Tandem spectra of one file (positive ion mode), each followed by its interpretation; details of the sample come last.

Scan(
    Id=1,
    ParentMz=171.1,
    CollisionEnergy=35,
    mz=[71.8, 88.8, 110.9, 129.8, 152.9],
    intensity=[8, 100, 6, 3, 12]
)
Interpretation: Tentative composition C9H19N2O+. The call may need more than this one scan. Elutes at 17.5 min.

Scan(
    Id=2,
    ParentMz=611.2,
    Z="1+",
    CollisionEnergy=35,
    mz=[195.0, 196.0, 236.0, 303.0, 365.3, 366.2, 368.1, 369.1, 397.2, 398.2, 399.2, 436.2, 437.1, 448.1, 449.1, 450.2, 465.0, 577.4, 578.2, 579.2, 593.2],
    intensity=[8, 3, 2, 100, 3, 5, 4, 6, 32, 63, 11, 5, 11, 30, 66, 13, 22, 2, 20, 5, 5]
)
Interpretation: Tentative composition C27H31O16+. The call may need more than this one scan. Elutes at 17.7 min.

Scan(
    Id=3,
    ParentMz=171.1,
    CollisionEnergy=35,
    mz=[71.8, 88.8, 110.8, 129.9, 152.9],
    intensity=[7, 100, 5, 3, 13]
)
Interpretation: Tentative composition C9H19N2O+. The call may need more than this one scan. Elutes at 17.7 min.

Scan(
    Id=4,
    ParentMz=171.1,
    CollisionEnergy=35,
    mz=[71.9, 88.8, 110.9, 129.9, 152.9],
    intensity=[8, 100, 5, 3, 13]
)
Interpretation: Tentative composition C9H19N2O+. The call may need more than this one scan. Elutes at 17.7 min.

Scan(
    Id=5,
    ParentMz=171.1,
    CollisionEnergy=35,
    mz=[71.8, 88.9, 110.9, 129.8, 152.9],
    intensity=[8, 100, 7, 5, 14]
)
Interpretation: Tentative composition C9H19N2O+. The call may need more than this one scan. Elutes at 17.8 min.

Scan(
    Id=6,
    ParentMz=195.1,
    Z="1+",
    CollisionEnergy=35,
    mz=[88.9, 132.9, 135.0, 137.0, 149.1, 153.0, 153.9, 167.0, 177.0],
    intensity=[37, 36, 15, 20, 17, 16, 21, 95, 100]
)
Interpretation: Tentative composition C8H11N4O2+. The call may need more than this one scan. Elutes at 17.8 min.

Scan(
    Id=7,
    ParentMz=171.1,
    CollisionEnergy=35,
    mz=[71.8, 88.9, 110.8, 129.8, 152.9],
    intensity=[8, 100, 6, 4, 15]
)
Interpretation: Tentative composition C9H19N2O+. The call may need more than this one scan. Elutes at 17.8 min.

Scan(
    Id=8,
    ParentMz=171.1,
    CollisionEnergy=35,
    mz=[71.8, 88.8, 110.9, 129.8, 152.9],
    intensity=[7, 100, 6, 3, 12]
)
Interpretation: Tentative composition C9H19N2O+. The call may need more than this one scan. Elutes at 17.8 min.

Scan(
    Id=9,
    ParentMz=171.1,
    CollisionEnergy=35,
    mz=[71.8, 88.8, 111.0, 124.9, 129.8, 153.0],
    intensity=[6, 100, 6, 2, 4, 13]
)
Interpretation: Tentative composition C9H19N2O+. The call may need more than this one scan. Elutes at 17.8 min.

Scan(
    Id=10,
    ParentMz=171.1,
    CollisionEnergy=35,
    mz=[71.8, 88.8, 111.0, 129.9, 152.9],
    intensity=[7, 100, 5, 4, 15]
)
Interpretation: Tentative composition C9H19N2O+. The call may need more than this one scan. Elutes at 17.9 min.

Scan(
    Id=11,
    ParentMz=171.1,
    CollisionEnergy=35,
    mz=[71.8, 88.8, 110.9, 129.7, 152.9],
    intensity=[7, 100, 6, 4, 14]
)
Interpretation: Tentative composition C9H19N2O+. The call may need more than this one scan. Elutes at 17.9 min.

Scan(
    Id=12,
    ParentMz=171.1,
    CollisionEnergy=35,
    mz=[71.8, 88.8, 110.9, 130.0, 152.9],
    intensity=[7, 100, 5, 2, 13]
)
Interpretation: Tentative composition C9H19N2O+. The call may need more than this one scan. Elutes at 18.0 min.

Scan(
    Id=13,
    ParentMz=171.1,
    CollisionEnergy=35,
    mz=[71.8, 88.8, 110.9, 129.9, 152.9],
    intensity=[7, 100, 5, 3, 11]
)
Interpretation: Tentative composition C9H19N2O+. The call may need more than this one scan. Elutes at 18.0 min.

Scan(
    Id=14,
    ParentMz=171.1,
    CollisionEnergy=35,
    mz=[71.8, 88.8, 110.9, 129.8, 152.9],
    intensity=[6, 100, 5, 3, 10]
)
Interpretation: Tentative composition C9H19N2O+. The call may need more than this one scan. Elutes at 18.0 min.

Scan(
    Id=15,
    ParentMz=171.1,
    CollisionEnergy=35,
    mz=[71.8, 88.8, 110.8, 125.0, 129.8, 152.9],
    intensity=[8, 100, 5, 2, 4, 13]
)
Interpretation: Tentative composition C9H19N2O+. The call may need more than this one scan. Elutes at 18.0 min.

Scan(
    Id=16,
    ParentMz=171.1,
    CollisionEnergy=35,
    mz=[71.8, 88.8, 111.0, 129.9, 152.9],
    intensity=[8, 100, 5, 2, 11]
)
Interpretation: Tentative composition C9H19N2O+. The call may need more than this one scan. Elutes at 18.1 min.

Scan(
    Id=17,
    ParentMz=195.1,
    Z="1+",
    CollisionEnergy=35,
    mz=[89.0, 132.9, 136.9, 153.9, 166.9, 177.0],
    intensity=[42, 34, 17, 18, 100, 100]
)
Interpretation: Tentative composition C8H11N4O2+. The call may need more than this one scan. Elutes at 18.1 min.

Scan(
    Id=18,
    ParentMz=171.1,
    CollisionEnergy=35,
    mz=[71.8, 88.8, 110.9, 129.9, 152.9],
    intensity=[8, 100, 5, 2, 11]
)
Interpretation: Tentative composition C9H19N2O+. The call may need more than this one scan. Elutes at 18.1 min.

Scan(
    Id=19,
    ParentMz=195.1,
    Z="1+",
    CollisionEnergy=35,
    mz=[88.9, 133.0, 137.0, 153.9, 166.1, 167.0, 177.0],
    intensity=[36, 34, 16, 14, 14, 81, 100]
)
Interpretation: Tentative composition C8H11N4O2+. The call may need more than this one scan. Elutes at 18.1 min.

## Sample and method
Organism listed for the study: Solanum lycopersicum
Mass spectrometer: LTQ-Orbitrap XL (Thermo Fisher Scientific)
Run details: tissue: fruit; isolate: KTP001; organism: Solanum lycopersicum
Dataset: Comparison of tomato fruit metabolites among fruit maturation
